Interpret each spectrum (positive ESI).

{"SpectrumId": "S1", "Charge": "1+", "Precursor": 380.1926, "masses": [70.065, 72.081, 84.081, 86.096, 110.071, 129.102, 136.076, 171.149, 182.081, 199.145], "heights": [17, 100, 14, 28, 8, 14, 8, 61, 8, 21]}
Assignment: Ion formula probably C17H26N5O5+. A better scan would help confirm this. tR 118 s.
Peak assignments: 70.065: C4H8N+; 72.081: C4H10N+; 84.081: C5H10N+; 86.096: C5H12N+; 110.071: C5H8N3+; 129.102: C6H13N2O+; 136.076: C8H10NO+; 171.149: C9H19N2O+; 182.081: C9H12NO3+; 199.145: C10H19N2O2+

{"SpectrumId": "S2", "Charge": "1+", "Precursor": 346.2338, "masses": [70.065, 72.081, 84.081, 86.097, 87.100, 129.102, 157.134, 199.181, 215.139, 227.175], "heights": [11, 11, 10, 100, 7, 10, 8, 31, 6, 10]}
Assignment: [M+H]+ of C16H31N3O5; a weak lead is Leu-Leu-Thr, CC(C)CC(N)C(=O)NC(CC(C)C)C(=O)NC(C(=O)O)C(C)O or something close to it. tR 118 s.
Peak assignments: 70.065: C4H8N+; 72.081: C4H10N+; 84.081: C5H10N+; 86.097: C5H12N+; 129.102: C6H13N2O+; 157.134: C8H17N2O+; 199.181: C11H23N2O+; 215.139: C10H19N2O3+; 227.175: C12H23N2O2+

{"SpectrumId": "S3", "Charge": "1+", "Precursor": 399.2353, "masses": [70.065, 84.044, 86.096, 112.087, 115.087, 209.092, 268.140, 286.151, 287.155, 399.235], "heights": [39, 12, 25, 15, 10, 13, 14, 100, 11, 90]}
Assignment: Reads as magnesium adduct ion (MgC18H35N2O6+). tR 119 s.

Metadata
Organism: Campylobacter jejuni
Instrument: Q Exactive
Preparation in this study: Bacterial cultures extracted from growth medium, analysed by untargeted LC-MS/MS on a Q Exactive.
Time: 0 h
Treatment: bile acids added
Material: bacterial culture
Strain: G000509875 | Campylobacter jejuni AS-84-79
Data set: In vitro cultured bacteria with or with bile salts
Keywords: Bile acids, Mono-culture
Repository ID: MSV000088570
